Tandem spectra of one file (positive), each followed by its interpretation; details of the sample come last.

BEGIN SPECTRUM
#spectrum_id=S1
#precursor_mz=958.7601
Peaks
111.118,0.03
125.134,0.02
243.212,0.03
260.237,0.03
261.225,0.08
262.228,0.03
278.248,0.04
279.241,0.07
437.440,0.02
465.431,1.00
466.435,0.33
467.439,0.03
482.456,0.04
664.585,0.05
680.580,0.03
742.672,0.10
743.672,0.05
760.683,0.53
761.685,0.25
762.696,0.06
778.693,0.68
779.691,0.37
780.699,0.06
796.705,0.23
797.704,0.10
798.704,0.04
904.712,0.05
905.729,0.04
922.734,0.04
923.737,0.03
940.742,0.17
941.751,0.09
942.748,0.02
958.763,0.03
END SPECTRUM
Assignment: Precursor loses H2O to 940.742, C6H10O5 to 796.705, C6H12O6 to 778.693. Retention time: 17.1 min.

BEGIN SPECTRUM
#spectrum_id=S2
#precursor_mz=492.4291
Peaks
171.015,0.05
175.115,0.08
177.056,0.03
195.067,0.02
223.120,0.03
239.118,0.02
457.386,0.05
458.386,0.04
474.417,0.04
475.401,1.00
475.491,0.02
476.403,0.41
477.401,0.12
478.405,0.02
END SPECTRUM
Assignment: Precursor loses NH3 to 475.401. Tentative formulas, best first: C27H58NO6+ (84% of fragment height). Under C27H58NO6+: main product ions: 475.401 C27H55O6+, 457.386 C27H53O5+. Retention time: 17.3 min.

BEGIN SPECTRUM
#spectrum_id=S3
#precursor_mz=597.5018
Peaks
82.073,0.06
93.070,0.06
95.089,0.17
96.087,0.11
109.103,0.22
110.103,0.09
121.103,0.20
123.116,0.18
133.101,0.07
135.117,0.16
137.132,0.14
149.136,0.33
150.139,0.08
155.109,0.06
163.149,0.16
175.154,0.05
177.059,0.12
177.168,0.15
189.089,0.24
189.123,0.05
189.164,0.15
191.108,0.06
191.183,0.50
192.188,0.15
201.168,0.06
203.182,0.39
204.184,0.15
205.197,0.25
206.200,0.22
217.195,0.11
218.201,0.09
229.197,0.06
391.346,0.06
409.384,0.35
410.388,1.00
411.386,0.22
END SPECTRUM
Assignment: Low-mass fragments fit 163.149 C12H19+, 121.103 C9H13+, 93.070 C7H9+. Retention time: 17.3 min.

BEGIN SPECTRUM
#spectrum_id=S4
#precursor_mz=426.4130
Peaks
81.071,0.43 (C6H9+)
95.086,0.48 (C7H11+)
107.086,0.18 (C8H11+)
109.102,0.94 (C8H13+)
119.085,0.14 (C9H11+)
121.103,0.42
123.118,0.61 (C9H15+)
133.106,0.14
135.118,0.51
137.136,0.52
147.120,0.27
149.136,0.41
159.117,0.15 (C12H15+)
161.134,0.35 (C12H17+)
163.151,0.45
173.132,0.16 (C13H17+)
175.149,0.15 (C13H19+)
177.166,0.33 (C13H21+)
187.151,0.14
189.166,0.30 (C14H21+)
191.181,0.35 (C14H23+)
201.168,0.15
203.183,0.37
215.185,0.16
217.199,0.35
218.198,0.14
229.197,0.26 (C17H25+ (loss of C13H27N))
257.230,0.45
259.244,0.37 (C19H31+ (loss of C11H21N))
260.247,0.19
271.243,0.19 (C20H31+ (loss of C10H21N))
285.261,0.18
299.278,0.19
327.307,0.24 (C24H39+ (loss of C6H13N))
409.383,1.00 (C30H49+ (loss of NH3))
410.387,0.26
END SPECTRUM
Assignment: Ion formula probably C30H52N+. This ion alone may not settle the call. Confidence 0.74. Retention time: 17.2 min.

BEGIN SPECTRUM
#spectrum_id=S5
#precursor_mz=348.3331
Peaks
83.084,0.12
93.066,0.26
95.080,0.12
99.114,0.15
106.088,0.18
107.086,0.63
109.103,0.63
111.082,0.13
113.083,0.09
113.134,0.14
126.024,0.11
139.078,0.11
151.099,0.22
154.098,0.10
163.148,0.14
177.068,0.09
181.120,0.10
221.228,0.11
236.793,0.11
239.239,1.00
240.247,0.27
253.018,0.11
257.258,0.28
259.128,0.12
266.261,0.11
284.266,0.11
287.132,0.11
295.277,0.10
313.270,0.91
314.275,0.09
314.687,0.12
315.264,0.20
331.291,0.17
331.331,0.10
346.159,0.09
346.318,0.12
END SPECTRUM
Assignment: Low-mass fragments fit 113.134 C8H17+, 107.086 C8H11+, 106.088 C4H12NO2+, 83.084 C6H11+. Retention time: 17.4 min.

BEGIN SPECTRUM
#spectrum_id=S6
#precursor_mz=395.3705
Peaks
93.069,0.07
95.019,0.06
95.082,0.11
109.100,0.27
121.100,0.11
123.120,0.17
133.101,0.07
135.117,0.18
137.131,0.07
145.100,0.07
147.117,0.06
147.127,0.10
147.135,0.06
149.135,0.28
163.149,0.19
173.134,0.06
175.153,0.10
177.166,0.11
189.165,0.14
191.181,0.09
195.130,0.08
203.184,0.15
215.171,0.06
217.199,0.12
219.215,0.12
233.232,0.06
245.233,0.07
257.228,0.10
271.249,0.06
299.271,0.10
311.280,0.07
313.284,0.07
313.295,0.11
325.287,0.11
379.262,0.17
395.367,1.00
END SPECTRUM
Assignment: Ion formula C29H47+; adduct and structure open. This scan alone may not settle the call. Retention time: 17.1 min.

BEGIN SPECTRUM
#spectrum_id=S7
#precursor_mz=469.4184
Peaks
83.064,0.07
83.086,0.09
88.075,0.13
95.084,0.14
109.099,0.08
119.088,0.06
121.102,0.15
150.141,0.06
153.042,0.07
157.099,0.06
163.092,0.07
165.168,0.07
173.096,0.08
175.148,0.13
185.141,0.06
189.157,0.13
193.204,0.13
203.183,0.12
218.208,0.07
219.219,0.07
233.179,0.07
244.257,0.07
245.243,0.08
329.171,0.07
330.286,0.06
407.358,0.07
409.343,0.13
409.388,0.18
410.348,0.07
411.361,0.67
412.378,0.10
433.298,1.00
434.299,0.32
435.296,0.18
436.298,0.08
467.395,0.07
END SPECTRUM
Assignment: Low-mass fragments fit 121.102 C9H13+, 88.075 C4H10NO+, 83.086 C6H11+. Retention time: 17.2 min.

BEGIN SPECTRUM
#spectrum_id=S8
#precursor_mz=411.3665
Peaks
81.070,0.02 (C6H9+)
83.086,0.01 (C6H11+)
95.085,0.04 (C7H11+)
97.065,0.13 (C6H9O+)
97.102,0.02 (C7H13+)
107.087,0.02 (C8H11+)
109.065,0.14 (C7H9O+)
109.102,0.06 (C8H13+)
111.117,0.02 (C8H15+)
121.102,0.03 (C9H13+)
123.081,0.02 (C8H11O+)
123.118,0.04 (C9H15+)
135.119,0.04
137.134,0.03 (C10H17+)
147.117,0.02 (C11H15+)
149.134,0.08
161.135,0.02
163.149,0.04 (C12H19+)
175.150,0.02
177.166,0.02
189.167,0.02
191.182,0.10
192.185,0.02
203.182,0.05
205.197,0.08
206.201,0.02
217.197,0.04 (C16H25+ (loss of C13H22O))
219.213,0.04
231.212,0.02 (C17H27+ (loss of C12H20O))
271.206,0.01 (C19H27O+ (loss of C10H20))
271.243,0.01 (C20H31+ (loss of C9H16O))
299.238,0.03 (C21H31O+ (loss of C8H16))
299.272,0.01 (C22H35+ (loss of C7H12O))
313.255,0.05 (C22H33O+ (loss of C7H14))
409.383,0.19
411.364,1.00 (C29H47O+ precursor)
END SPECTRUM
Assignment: C29H47O+; most likely C29H46O as [M+H]+. No structure assigned. Confidence 0.99. Retention time: 17.3 min.

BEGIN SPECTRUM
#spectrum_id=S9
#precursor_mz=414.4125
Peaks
81.070,0.97 (C6H9+)
95.085,0.74 (C7H11+)
107.083,0.19
109.101,0.47 (C8H13+)
111.117,0.24 (C8H15+)
121.101,0.35 (C9H13+)
123.117,0.65 (C9H15+)
124.119,0.11
135.120,0.39
137.134,1.00 (C10H17+)
149.134,0.86
150.139,0.16
151.147,0.14 (C11H19+)
161.138,0.19
163.150,0.69
165.173,0.12
177.167,0.32
178.166,0.13
189.176,0.14
191.181,0.27 (C14H23+)
192.184,0.15
203.184,0.27
205.197,0.43
206.205,0.10
217.195,0.18 (C16H25+ (loss of C13H27N))
219.210,0.11 (C16H27+ (loss of C13H25N))
231.211,0.16 (C17H27+ (loss of C12H25N))
245.226,0.16 (C18H29+ (loss of C11H23N))
259.251,0.13
301.295,0.11
316.307,0.10
397.359,0.17
397.377,0.16 (C29H49+ (loss of NH3))
412.364,0.16
412.392,0.32
414.408,0.50 (C29H52N+ precursor)
END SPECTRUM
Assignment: Ion formula probably C29H52N+. This ion alone may not settle the call. Confidence 0.53. Retention time: 17.0 min.

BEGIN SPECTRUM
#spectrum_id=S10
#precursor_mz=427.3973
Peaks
81.069,0.07 (C6H9+)
93.071,0.05 (C7H9+)
95.084,0.11 (C7H11+)
107.085,0.05 (C8H11+)
109.101,0.16 (C8H13+)
119.086,0.07 (C9H11+)
121.103,0.09 (C9H13+)
123.118,0.15 (C9H15+)
133.104,0.06
135.118,0.17 (C10H15+)
137.134,0.19 (C10H17+)
147.121,0.05
149.133,0.18 (C11H17+)
161.134,0.08 (C12H17+)
163.150,0.18
164.153,0.06
177.166,0.14
179.144,0.11 (C12H19O+)
189.165,0.09 (C14H21+)
191.181,0.41
203.180,0.10 (C15H23+)
205.197,0.20 (C15H25+)
207.175,0.08 (C14H23O+)
215.184,0.08
217.197,0.14 (C16H25+)
219.213,0.24 (C16H27+)
220.215,0.06
235.220,0.06
245.227,0.06 (C18H29+ (loss of C12H22O))
247.242,0.06 (C18H31+ (loss of C12H20O))
261.259,0.05 (C19H33+ (loss of C11H18O))
299.272,0.05 (C22H35+ (loss of C8H16O))
409.382,0.46 (C30H49+ (loss of H2O))
410.385,0.16
425.376,0.05
427.393,1.00 (C30H51O+ precursor)
END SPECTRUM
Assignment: Ion formula C30H51O+; adduct and structure open. This scan alone may not settle the call. Confidence 0.95. Retention time: 17.0 min.

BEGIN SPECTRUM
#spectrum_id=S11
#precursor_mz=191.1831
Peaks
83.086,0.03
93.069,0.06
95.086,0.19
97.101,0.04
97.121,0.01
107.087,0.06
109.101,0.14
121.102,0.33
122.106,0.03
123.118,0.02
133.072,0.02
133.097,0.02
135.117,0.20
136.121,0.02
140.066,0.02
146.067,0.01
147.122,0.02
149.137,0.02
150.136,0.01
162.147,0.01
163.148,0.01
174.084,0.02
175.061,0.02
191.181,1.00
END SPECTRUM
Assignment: Not annotated. Retention time: 17.4 min.

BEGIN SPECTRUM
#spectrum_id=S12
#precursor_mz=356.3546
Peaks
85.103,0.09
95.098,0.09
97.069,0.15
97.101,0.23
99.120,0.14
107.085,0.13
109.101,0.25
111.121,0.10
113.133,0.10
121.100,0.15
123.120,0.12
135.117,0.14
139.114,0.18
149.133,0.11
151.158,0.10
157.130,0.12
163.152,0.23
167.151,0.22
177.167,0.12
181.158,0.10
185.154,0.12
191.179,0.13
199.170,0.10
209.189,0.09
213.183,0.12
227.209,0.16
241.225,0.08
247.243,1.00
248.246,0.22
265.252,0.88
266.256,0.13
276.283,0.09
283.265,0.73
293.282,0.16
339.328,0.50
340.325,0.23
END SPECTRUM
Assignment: Ion formula C22H46NO2+; adduct and structure open. Much of the strong signal is not assigned to this ion. Retention time: 17.3 min.

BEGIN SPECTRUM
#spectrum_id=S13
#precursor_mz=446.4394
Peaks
81.069,0.28 (C6H9+)
85.065,0.35 (C5H9O+)
95.085,0.55 (C7H11+)
107.086,0.19 (C8H11+)
109.102,0.73 (C8H13+)
121.102,0.41 (C9H13+)
123.118,0.44 (C9H15+)
135.118,0.29 (C10H15+)
137.134,0.70 (C10H17+)
149.134,0.77
151.150,0.22
161.134,0.14 (C12H17+)
163.150,0.71
175.150,0.17
177.165,0.44 (C13H21+)
179.182,0.12
189.165,0.23 (C14H21+)
191.181,1.00 (C14H23+)
192.184,0.18
203.182,0.23
205.197,0.25
207.178,0.15
217.198,0.32
219.215,0.33
231.212,0.20 (C17H27+)
233.228,0.12 (C17H29+)
259.246,0.18
287.274,0.31 (C21H35+ (loss of C9H21NO))
409.384,0.74
410.388,0.35
427.392,0.41
428.397,0.23
429.411,0.58 (C30H53O+ (loss of NH3))
430.416,0.20
444.420,0.15
446.437,0.19 (C30H56NO+ precursor)
END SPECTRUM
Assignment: C30H56NO+; most likely C30H52O as [M+NH4]+. No structure assigned. This scan alone may not settle the call. Confidence 0.81. Retention time: 17.4 min.

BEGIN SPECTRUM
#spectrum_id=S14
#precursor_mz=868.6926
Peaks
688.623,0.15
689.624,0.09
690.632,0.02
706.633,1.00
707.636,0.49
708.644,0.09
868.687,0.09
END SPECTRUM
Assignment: Precursor loses C6H10O5 to 706.633, C6H12O6 to 688.623. Retention time: 17.1 min.

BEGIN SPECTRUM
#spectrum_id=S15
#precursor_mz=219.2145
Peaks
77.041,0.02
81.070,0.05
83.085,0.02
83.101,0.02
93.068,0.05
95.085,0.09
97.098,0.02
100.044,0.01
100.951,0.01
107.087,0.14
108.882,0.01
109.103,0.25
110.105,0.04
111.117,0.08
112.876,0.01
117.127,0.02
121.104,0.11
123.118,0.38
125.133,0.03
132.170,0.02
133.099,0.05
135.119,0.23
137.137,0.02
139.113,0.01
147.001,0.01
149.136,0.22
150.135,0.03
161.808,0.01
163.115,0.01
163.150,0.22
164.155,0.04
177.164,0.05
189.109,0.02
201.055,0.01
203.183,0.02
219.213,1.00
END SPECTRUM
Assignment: Precursor loses C4H8 to 163.150. Low-mass fragments fit 109.103 C8H13+. Retention time: 17.4 min.

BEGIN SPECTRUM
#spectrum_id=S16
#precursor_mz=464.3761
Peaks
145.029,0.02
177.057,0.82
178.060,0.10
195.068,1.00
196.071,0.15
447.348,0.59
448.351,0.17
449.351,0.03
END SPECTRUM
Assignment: Ion formula C28H50NO4+; adduct and structure open. Retention time: 17.1 min.

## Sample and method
Instrument: Maxis II q-TOF
Preparation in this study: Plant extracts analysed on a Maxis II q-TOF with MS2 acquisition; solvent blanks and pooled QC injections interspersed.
Run type: pooled QC
Title: Various plant parts
Keywords: Euphorbia, LC-MS
Repository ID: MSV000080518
